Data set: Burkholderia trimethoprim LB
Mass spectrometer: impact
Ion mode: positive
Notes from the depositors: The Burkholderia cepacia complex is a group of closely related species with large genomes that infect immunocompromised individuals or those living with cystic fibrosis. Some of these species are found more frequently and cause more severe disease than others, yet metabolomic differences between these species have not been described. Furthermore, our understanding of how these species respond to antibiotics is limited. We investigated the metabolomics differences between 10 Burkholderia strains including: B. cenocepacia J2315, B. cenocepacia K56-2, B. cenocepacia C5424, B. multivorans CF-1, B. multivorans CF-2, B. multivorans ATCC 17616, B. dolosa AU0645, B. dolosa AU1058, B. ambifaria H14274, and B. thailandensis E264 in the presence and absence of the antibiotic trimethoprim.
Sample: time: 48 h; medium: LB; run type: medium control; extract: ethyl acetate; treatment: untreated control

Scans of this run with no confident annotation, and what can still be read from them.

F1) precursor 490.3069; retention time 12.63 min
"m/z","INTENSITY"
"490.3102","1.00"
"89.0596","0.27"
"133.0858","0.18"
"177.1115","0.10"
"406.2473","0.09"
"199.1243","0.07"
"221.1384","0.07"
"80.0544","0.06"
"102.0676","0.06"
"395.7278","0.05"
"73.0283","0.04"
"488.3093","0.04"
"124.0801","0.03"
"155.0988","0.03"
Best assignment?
By mass alone: 133.0858 C6H13O3+, 89.0596 C4H9O2+, 73.0283 C3H5O2+. Possible markers: 133.0858 (polyethylene glycol unit), 89.0596 (polyethylene glycol unit). Ranked ion formulas (unconfirmed): C23H44N3O8+ (score 0.10, explains 64%). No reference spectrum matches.

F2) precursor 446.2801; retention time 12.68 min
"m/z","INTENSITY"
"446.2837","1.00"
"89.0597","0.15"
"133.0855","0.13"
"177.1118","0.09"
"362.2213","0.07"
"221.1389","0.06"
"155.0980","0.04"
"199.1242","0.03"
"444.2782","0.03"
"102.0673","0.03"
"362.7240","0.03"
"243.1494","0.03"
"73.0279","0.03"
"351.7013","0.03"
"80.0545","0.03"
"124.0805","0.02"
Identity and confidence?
By mass alone: 133.0855 C6H13O3+, 89.0597 C4H9O2+, 73.0279 C3H5O2+. Possible markers: 133.0855 (polyethylene glycol unit), 89.0597 (polyethylene glycol unit). No formula scored well. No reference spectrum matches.

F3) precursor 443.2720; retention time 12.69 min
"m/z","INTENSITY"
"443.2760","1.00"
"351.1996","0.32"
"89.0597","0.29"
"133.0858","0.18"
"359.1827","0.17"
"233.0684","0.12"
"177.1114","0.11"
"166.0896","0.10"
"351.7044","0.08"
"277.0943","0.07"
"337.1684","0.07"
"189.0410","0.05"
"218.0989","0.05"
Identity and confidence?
Ion formula probably C20H44O8P+.
Annotated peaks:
- 89.0597: C4H9O2+
- 133.0858: C6H13O3+
- 177.1114: C8H17O4+
- 359.1827: C14H32O8P+ (C6H12 lost)
- 443.2760: precursor

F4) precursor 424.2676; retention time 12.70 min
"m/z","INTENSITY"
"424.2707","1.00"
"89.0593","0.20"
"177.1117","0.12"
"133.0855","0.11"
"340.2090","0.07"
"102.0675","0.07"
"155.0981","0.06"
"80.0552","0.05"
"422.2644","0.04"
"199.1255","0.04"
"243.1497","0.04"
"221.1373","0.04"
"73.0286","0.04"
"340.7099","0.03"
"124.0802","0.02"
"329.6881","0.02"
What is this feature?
By mass alone: 133.0855 C6H13O3+, 89.0593 C4H9O2+, 73.0286 C3H5O2+. Possible markers: 133.0855 (polyethylene glycol unit), 89.0593 (polyethylene glycol unit). No formula scored well. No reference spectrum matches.

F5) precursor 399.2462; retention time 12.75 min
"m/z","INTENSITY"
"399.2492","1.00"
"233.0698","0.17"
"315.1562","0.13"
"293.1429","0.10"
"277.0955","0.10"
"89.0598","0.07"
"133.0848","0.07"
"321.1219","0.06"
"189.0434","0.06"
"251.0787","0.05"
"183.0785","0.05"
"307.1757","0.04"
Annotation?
Ion formula probably C18H40O7P+.

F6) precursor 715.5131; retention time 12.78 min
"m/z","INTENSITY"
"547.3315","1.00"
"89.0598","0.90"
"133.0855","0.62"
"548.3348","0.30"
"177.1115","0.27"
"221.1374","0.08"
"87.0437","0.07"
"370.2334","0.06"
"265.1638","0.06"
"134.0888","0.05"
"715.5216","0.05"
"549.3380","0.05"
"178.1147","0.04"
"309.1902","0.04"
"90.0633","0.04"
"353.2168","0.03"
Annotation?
C36H75O13+; most likely C36H74O13 as [M+H]+. No structure assigned.
Annotated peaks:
- 87.0437: C4H7O2+
- 89.0598: C4H9O2+
- 133.0855: C6H13O3+
- 177.1115: C8H17O4+
- 221.1374: C10H21O5+
- 265.1638: C12H25O6+
- 309.1902: C14H29O7+
- 547.3315: C24H51O13+
- 715.5216: precursor
Structure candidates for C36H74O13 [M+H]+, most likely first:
- CCCCCCCCCCCCOCCOCCOCCOCCOCCOCCOCCOCCOCCOCCOCCOCCO: 0.30
- something else: 0.70

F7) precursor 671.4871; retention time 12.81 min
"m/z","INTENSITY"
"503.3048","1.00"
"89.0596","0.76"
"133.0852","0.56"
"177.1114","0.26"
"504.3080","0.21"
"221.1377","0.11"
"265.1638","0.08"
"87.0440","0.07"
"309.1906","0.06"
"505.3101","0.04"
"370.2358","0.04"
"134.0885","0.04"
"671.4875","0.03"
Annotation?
Tentatively CCCCCCCCCCCCOCCOCCOCCOCCOCCOCCOCCOCCOCCOCCOCCO or a related isomer (C34H70O12, [M+H]+). Likely class: Organooxygen compounds.
Annotated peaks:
- 87.0440: C4H7O2+
- 89.0596: C4H9O2+
- 133.0852: C6H13O3+
- 177.1114: C8H17O4+
- 221.1377: C10H21O5+
- 265.1638: C12H25O6+
- 309.1906: C14H29O7+
- 503.3048: C22H47O12+
- 671.4875: precursor
Structure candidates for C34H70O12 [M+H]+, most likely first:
- CCCCCCCCCCCCOCCOCCOCCOCCOCCOCCOCCOCCOCCOCCOCCO: 0.21
- something else: 0.79

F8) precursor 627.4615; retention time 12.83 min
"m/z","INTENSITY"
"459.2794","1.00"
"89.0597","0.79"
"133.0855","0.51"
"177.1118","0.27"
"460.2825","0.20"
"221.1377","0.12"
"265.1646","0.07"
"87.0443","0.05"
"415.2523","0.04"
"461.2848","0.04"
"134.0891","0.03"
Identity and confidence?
C32H67O11+; most likely C32H66O11 as [M+H]+. No structure assigned. Likely class: Organooxygen compounds.
Annotated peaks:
- 87.0443: C4H7O2+
- 89.0597: C4H9O2+
- 133.0855: C6H13O3+
- 177.1118: C8H17O4+
- 221.1377: C10H21O5+
- 265.1646: C12H25O6+
- 459.2794: C20H43O11+
Structure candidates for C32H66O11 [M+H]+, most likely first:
- CCCCCCCCCCCCOCCOCCOCCOCCOCCOCCOCCOCCOCCOCCO: 0.46
- CC(C)CC(C)CC(CC(C)C)OCCOCCOCCOCCOCCOCCOCCOCCOCCOCCO: 0.06
- CCCCCCCCCCC(C)OCCOCCOCCOCCOCCOCCOCCOCCOCCOCCO (in silico): 0.03
- something else: 0.45

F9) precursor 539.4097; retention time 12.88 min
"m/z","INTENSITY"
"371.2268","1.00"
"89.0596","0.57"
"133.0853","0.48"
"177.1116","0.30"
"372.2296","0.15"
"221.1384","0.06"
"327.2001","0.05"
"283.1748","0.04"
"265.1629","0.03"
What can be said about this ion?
[M+H]+ of C28H58O9; probably Octaethylene glycol monododecyl ether, CCCCCCCCCCCCOCCOCCOCCOCCOCCOCCOCCOCCO or a near isomer. Likely class: Organooxygen compounds.
Annotated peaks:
- 89.0596: C4H9O2+
- 133.0853: C6H13O3+
- 177.1116: C8H17O4+
- 221.1384: C10H21O5+
- 283.1748: C12H27O7+
- 327.2001: C14H31O8+
- 371.2268: C16H35O9+
Structure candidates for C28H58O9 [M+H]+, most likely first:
- Octaethylene glycol monododecyl ether, CCCCCCCCCCCCOCCOCCOCCOCCOCCOCCOCCOCCO: 0.76
- something else: 0.24

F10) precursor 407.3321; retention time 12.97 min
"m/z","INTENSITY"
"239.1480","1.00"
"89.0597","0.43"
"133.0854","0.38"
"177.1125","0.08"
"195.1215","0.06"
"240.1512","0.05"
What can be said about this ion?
Tentatively Laureth-5, CCCCCCCCCCCCOCCOCCOCCOCCOCCO or a related isomer (C22H46O6, [M+H]+). Likely class: Organooxygen compounds.
Annotated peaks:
- 195.1215: C8H19O5+
- 239.1480: C10H23O6+
Structure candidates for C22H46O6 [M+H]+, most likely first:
- Laureth-5, CCCCCCCCCCCCOCCOCCOCCOCCOCCO: 0.68
- CCCCCCCCC(C)CCOCCOCCOCCOCCOCCO: 0.04
- CCCCCCC(C)CCCCOCCOCCOCCOCCOCCO: 0.03
- something else: 0.25

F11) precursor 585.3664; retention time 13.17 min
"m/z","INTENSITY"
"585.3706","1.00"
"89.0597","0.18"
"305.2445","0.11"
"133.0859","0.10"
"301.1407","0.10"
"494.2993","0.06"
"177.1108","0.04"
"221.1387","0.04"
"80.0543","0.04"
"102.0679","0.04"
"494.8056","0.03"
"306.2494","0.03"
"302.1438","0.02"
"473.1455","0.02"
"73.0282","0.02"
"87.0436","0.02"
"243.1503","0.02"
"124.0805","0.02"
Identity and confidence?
By mass alone: 133.0859 C6H13O3+, 89.0597 C4H9O2+, 87.0436 C4H7O2+, 73.0282 C3H5O2+. Possible markers: 133.0859 (polyethylene glycol unit), 89.0597 (polyethylene glycol unit). No formula scored well. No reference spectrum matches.

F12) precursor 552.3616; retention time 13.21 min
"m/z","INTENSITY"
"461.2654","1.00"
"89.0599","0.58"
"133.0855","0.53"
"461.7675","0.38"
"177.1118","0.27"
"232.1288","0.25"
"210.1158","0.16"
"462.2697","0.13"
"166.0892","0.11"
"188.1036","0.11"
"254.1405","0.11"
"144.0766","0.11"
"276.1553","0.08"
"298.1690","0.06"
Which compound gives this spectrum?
By mass alone: 144.0766 C5H10N3O2+, 133.0855 C6H13O3+, 89.0599 C4H9O2+. Possible markers: 133.0855 (polyethylene glycol unit), 89.0599 (polyethylene glycol unit). No formula scored well. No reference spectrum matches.

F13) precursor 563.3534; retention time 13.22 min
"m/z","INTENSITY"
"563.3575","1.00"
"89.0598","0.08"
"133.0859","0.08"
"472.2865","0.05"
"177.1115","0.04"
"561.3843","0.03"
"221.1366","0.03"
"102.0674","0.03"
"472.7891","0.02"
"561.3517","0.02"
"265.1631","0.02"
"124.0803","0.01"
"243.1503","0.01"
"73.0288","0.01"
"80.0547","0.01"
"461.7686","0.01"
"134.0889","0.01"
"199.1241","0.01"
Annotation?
By mass alone: 133.0859 C6H13O3+, 89.0598 C4H9O2+, 73.0288 C3H5O2+. Possible markers: 133.0859 (polyethylene glycol unit), 89.0598 (polyethylene glycol unit). No formula scored well. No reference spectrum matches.

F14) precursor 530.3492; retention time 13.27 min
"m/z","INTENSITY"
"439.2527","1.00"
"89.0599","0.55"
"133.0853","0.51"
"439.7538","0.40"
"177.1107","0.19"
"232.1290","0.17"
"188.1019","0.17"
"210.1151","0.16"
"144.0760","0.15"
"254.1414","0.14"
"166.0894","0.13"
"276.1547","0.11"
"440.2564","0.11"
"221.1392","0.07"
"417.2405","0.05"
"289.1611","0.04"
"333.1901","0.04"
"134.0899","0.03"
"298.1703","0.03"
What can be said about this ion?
By mass alone: 144.0760 C5H10N3O2+, 89.0599 C4H9O2+. Possible markers: 89.0599 (polyethylene glycol unit). No formula scored well. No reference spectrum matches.

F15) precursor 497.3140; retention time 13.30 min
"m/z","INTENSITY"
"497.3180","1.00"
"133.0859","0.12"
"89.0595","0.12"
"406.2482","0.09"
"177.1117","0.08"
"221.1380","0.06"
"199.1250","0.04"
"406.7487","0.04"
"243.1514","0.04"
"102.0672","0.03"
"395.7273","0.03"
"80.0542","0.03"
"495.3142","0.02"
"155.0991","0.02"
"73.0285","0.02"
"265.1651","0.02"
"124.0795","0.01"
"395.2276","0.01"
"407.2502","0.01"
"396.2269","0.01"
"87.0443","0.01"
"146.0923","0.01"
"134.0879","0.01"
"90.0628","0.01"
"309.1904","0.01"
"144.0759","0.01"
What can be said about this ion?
By mass alone: 146.0923 C5H12N3O2+, 133.0859 C6H13O3+, 89.0595 C4H9O2+, 87.0443 C4H7O2+, 73.0285 C3H5O2+. Possible markers: 133.0859 (polyethylene glycol unit), 89.0595 (polyethylene glycol unit). No formula scored well. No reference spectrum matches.

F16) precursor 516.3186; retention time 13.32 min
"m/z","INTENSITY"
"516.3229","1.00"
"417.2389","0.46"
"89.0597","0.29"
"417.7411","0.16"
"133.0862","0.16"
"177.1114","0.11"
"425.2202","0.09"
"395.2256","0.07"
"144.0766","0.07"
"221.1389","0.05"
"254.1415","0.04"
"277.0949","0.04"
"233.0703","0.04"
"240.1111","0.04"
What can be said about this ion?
By mass alone: 144.0766 C5H10N3O2+, 133.0862 C6H13O3+, 89.0597 C4H9O2+. Possible markers: 133.0862 (polyethylene glycol unit), 89.0597 (polyethylene glycol unit). No formula scored well. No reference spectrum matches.
